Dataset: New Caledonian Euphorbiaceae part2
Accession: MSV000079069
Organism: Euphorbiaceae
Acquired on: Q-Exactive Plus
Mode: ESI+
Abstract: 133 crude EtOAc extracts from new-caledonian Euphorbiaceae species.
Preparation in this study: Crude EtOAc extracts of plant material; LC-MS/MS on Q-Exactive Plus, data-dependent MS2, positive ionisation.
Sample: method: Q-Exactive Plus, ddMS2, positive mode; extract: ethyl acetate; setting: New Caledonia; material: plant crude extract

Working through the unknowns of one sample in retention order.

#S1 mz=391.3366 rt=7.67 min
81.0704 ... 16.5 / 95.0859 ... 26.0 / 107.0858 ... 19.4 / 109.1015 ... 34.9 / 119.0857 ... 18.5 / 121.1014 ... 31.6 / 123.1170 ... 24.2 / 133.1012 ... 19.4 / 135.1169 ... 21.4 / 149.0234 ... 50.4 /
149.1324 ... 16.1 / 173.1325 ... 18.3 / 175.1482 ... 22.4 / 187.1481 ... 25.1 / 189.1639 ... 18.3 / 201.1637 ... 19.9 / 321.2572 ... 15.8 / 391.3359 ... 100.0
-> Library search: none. Formula: undetermined. By mass alone: 119.0857 C9H11+, 109.1015 C8H13+, 107.0858 C8H11+, 95.0859 C7H11+, 81.0704 C6H9+.

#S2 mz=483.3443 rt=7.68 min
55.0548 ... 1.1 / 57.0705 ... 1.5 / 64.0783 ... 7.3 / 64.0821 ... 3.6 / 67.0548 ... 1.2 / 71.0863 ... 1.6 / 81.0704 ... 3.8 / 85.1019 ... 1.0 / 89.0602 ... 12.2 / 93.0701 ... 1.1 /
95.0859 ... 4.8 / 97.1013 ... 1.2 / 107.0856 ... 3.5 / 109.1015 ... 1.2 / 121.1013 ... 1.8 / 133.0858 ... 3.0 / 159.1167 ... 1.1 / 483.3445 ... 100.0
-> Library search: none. Formula: undetermined. By mass alone: 109.1015 C8H13+, 107.0856 C8H11+, 97.1013 C7H13+, 95.0859 C7H11+, 93.0701 C7H9+, 89.0602 C4H9O2+, 85.1019 C6H13+, 81.0704 C6H9+, 71.0863 C5H11+, 67.0548 C5H7+, 57.0705 C4H9+, 55.0548 C4H7+.

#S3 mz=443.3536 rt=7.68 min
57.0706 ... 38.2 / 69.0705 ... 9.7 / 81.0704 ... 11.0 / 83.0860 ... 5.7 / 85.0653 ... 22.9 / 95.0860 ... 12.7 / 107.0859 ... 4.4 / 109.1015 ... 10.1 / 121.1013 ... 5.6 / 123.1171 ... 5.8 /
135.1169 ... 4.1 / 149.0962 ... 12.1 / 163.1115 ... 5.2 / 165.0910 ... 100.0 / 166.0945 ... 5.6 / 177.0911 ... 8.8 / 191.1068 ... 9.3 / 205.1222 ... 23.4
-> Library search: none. Formula: undetermined. By mass alone: 109.1015 C8H13+, 95.0860 C7H11+, 85.0653 C5H9O+, 83.0860 C6H11+, 81.0704 C6H9+, 69.0705 C5H9+, 57.0706 C4H9+.

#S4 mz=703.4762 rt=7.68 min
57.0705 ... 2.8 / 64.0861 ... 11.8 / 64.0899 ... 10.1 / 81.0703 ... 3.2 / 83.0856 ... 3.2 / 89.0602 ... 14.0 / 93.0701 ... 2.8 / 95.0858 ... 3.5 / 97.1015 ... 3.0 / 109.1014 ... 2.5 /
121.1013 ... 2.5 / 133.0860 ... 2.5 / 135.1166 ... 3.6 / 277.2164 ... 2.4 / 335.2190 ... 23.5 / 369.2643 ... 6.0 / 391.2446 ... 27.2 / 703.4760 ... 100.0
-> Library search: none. Formula: undetermined. By mass alone: 109.1014 C8H13+, 97.1015 C7H13+, 95.0858 C7H11+, 93.0701 C7H9+, 89.0602 C4H9O2+, 83.0856 C6H11+, 81.0703 C6H9+, 57.0705 C4H9+.

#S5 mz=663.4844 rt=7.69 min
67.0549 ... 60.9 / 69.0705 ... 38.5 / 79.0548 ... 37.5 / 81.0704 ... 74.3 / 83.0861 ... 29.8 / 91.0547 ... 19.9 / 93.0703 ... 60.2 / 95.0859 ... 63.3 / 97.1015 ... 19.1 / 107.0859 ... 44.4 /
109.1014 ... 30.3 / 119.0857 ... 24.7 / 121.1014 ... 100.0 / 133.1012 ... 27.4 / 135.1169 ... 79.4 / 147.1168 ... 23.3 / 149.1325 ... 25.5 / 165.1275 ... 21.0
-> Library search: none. Formula: undetermined. By mass alone: 119.0857 C9H11+, 109.1014 C8H13+, 107.0859 C8H11+, 97.1015 C7H13+, 95.0859 C7H11+, 93.0703 C7H9+, 91.0547 C7H7+, 83.0861 C6H11+, 81.0704 C6H9+, 79.0548 C6H7+, 69.0705 C5H9+, 67.0549 C5H7+.

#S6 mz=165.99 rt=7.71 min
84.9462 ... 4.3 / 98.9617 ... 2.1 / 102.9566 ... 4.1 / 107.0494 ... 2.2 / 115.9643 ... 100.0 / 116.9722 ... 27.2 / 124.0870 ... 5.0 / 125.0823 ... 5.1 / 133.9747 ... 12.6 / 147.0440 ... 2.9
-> Likely inorganic or metal-containing ion. (p = 0.80)

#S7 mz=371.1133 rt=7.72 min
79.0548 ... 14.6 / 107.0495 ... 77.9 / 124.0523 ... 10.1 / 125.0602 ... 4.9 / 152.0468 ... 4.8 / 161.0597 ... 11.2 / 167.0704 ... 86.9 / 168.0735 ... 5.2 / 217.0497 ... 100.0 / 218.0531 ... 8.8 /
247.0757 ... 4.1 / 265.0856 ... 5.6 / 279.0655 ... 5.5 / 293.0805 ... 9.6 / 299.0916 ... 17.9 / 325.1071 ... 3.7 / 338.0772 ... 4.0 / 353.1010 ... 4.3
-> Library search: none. Formula: undetermined. By mass alone: 107.0495 C7H7O+, 79.0548 C6H7+.

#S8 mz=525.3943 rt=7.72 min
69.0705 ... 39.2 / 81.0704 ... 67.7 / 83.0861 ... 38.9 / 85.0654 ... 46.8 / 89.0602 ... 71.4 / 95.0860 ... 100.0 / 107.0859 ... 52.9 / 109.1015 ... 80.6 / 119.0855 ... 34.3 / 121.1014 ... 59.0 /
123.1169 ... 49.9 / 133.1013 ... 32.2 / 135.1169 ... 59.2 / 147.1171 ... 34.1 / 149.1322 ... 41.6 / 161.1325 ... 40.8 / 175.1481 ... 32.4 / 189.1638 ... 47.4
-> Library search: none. Formula: undetermined. By mass alone: 119.0855 C9H11+, 109.1015 C8H13+, 107.0859 C8H11+, 95.0860 C7H11+, 89.0602 C4H9O2+, 85.0654 C5H9O+, 83.0861 C6H11+, 81.0704 C6H9+, 69.0705 C5H9+.

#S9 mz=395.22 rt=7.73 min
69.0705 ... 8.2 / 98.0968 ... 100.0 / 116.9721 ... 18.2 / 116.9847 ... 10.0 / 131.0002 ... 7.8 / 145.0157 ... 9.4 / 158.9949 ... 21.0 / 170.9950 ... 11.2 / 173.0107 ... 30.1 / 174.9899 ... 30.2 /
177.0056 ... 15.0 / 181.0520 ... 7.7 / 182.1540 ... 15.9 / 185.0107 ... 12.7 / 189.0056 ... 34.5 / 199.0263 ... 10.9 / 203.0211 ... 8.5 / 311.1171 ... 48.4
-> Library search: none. Formula: undetermined. By mass alone: 98.0968 C6H12N+, 69.0705 C5H9+.

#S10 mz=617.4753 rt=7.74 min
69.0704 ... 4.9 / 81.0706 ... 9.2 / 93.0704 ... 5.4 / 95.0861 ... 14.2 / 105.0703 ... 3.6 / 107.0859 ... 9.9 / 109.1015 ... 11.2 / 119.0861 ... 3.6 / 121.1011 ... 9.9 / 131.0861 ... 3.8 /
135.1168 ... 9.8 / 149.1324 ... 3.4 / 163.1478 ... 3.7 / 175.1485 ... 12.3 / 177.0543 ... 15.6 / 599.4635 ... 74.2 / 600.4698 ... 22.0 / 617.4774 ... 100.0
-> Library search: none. Formula: undetermined. By mass alone: 131.0861 C10H11+, 109.1015 C8H13+, 107.0859 C8H11+, 95.0861 C7H11+, 93.0704 C7H9+, 81.0706 C6H9+, 69.0704 C5H9+.

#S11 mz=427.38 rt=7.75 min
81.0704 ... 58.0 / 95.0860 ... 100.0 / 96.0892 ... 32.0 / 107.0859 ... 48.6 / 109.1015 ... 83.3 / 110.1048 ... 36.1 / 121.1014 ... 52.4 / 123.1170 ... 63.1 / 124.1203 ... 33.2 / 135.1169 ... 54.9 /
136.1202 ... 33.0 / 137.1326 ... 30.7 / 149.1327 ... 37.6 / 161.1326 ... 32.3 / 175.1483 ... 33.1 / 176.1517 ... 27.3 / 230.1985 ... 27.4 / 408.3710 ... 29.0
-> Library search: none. Formula: undetermined. By mass alone: 137.1326 C10H17+, 109.1015 C8H13+, 107.0859 C8H11+, 95.0860 C7H11+, 81.0704 C6H9+.

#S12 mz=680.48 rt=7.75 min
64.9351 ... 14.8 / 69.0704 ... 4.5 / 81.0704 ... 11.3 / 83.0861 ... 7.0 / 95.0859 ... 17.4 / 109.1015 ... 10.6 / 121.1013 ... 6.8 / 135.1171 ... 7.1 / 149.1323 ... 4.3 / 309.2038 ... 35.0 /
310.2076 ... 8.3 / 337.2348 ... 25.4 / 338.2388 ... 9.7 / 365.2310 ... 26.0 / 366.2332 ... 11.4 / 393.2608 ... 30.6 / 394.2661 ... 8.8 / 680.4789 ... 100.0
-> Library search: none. Formula: undetermined. By mass alone: 109.1015 C8H13+, 95.0859 C7H11+, 83.0861 C6H11+, 81.0704 C6H9+, 69.0704 C5H9+.

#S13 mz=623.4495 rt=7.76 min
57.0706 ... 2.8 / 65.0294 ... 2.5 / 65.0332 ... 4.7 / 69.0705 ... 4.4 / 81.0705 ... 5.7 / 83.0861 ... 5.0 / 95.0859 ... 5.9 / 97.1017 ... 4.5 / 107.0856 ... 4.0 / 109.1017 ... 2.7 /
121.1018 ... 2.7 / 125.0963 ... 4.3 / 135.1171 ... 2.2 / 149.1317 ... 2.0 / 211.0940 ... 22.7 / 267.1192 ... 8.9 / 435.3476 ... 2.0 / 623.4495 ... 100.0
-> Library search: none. Formula: undetermined. By mass alone: 125.0963 C8H13O+, 109.1017 C8H13+, 107.0856 C8H11+, 97.1017 C7H13+, 95.0859 C7H11+, 83.0861 C6H11+, 81.0705 C6H9+, 69.0705 C5H9+, 57.0706 C4H9+.

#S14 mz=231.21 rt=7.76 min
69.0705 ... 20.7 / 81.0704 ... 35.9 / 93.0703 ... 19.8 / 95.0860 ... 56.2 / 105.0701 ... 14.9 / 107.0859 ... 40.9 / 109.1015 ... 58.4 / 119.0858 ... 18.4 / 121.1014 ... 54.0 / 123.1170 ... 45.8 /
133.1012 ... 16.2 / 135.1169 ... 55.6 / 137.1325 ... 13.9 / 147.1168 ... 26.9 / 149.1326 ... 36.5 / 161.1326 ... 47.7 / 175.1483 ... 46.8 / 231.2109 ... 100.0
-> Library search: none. Formula: undetermined. By mass alone: 137.1325 C10H17+, 119.0858 C9H11+, 109.1015 C8H13+, 107.0859 C8H11+, 105.0701 C8H9+, 95.0860 C7H11+, 93.0703 C7H9+, 81.0704 C6H9+, 69.0705 C5H9+.

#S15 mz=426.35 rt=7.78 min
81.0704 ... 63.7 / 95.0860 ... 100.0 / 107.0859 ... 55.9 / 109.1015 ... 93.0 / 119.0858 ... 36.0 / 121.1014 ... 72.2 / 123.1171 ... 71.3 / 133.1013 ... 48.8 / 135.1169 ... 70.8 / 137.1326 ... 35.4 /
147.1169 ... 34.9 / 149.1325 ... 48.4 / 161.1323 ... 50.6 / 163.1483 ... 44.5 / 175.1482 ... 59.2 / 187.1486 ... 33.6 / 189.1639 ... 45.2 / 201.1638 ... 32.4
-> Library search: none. Formula: undetermined. By mass alone: 137.1326 C10H17+, 119.0858 C9H11+, 109.1015 C8H13+, 107.0859 C8H11+, 95.0860 C7H11+, 81.0704 C6H9+.

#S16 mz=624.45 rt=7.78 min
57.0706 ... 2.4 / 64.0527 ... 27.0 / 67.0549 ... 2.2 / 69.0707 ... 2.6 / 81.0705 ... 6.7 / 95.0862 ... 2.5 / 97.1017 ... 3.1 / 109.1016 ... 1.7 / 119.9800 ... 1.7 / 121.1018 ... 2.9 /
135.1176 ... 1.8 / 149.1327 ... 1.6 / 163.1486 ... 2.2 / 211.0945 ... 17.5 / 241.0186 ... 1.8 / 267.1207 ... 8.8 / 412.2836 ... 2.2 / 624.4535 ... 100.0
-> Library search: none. Formula: undetermined. By mass alone: 109.1016 C8H13+, 97.1017 C7H13+, 95.0862 C7H11+, 81.0705 C6H9+, 69.0707 C5H9+, 67.0549 C5H7+, 57.0706 C4H9+.

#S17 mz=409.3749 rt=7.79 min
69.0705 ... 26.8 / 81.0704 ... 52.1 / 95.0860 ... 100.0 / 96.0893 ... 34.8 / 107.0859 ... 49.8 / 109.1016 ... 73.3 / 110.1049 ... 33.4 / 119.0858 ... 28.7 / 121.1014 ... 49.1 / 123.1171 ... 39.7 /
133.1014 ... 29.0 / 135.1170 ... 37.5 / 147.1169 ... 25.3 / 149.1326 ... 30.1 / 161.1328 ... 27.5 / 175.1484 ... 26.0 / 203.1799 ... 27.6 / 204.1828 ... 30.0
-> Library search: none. Formula: undetermined. By mass alone: 119.0858 C9H11+, 109.1016 C8H13+, 107.0859 C8H11+, 95.0860 C7H11+, 81.0704 C6H9+, 69.0705 C5H9+.

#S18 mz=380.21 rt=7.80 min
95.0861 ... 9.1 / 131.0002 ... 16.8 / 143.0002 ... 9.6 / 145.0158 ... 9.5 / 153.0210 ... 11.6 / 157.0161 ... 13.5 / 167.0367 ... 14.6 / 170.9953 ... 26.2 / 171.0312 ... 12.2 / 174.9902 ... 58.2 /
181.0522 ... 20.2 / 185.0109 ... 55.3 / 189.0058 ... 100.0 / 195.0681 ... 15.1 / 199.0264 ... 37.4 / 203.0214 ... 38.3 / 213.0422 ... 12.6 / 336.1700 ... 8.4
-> Likely metal adduct ion. (p = 0.54)

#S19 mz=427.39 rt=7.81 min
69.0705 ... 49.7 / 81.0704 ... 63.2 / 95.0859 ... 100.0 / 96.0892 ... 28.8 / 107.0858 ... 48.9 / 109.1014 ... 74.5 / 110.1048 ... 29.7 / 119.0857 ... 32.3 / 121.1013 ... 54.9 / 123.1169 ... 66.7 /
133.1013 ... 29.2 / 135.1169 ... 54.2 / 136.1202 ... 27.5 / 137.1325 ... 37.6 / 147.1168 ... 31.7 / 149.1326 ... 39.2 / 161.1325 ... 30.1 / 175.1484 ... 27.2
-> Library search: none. Formula: undetermined. By mass alone: 137.1325 C10H17+, 119.0857 C9H11+, 109.1014 C8H13+, 107.0858 C8H11+, 95.0859 C7H11+, 81.0704 C6H9+, 69.0705 C5H9+.

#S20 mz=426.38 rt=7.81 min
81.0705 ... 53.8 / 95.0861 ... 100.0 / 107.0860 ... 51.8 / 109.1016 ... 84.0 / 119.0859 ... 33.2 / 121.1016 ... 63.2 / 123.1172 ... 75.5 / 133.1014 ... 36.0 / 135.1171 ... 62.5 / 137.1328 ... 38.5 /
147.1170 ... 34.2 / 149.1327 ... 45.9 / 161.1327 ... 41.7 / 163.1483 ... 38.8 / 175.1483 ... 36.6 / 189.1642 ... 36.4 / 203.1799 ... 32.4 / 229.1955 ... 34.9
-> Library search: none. Formula: undetermined. By mass alone: 137.1328 C10H17+, 119.0859 C9H11+, 109.1016 C8H13+, 107.0860 C8H11+, 95.0861 C7H11+, 81.0705 C6H9+.

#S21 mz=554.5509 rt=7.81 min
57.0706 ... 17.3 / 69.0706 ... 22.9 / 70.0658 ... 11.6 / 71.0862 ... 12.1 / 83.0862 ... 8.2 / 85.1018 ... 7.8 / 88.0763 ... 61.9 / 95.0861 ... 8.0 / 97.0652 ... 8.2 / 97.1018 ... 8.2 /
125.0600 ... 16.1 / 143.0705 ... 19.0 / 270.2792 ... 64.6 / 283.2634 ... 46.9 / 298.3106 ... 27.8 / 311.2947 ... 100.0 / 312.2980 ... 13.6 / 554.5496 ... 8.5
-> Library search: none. Formula: undetermined. By mass alone: 143.0705 C7H11O3+, 125.0600 C7H9O2+, 97.1018 C7H13+, 97.0652 C6H9O+, 95.0861 C7H11+, 88.0763 C4H10NO+, 85.1018 C6H13+, 83.0862 C6H11+, 71.0862 C5H11+, 70.0658 C4H8N+, 69.0706 C5H9+, 57.0706 C4H9+.

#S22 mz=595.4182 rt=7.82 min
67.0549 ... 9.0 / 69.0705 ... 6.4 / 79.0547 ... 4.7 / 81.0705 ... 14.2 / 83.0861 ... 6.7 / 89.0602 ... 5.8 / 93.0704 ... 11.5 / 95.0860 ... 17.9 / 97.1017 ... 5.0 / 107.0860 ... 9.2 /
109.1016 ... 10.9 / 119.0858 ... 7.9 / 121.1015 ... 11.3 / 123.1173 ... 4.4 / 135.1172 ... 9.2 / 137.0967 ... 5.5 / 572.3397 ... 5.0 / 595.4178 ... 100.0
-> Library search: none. Formula: undetermined. By mass alone: 137.0967 C9H13O+, 119.0858 C9H11+, 109.1016 C8H13+, 107.0860 C8H11+, 97.1017 C7H13+, 95.0860 C7H11+, 93.0704 C7H9+, 89.0602 C4H9O2+, 83.0861 C6H11+, 81.0705 C6H9+, 79.0547 C6H7+, 69.0705 C5H9+, 67.0549 C5H7+.

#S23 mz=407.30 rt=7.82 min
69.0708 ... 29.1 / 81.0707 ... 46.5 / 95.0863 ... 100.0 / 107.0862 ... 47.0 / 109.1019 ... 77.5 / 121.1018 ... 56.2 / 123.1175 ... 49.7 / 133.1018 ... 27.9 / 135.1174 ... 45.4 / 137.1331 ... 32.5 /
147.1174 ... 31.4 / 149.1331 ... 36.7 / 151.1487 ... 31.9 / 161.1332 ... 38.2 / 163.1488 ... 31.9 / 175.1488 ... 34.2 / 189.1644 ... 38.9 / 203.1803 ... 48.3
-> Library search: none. Formula: undetermined. By mass alone: 151.1487 C11H19+, 137.1331 C10H17+, 109.1019 C8H13+, 107.0862 C8H11+, 95.0863 C7H11+, 81.0707 C6H9+, 69.0708 C5H9+.

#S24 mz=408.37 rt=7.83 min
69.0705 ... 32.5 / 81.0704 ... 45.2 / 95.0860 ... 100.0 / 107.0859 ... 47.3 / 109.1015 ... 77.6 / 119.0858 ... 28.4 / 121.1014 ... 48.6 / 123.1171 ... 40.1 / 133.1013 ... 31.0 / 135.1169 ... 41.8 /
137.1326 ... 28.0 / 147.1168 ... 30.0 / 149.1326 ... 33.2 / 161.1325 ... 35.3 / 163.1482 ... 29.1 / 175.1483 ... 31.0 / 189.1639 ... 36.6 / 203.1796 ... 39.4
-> Best ion formula, uncertain: C30H47+. The selected precursor is its M+1 isotope peak. (p = 0.67)

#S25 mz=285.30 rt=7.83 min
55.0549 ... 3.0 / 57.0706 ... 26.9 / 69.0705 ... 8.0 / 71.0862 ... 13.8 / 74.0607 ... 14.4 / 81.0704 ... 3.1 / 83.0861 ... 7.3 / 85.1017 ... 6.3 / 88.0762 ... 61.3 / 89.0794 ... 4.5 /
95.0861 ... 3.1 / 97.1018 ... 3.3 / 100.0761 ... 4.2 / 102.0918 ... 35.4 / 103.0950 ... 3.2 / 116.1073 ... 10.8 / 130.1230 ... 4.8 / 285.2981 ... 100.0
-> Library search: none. Formula: undetermined. By mass alone: 85.1017 C6H13+, 83.0861 C6H11+, 74.0607 C3H8NO+, 71.0862 C5H11+, 69.0705 C5H9+, 57.0706 C4H9+.
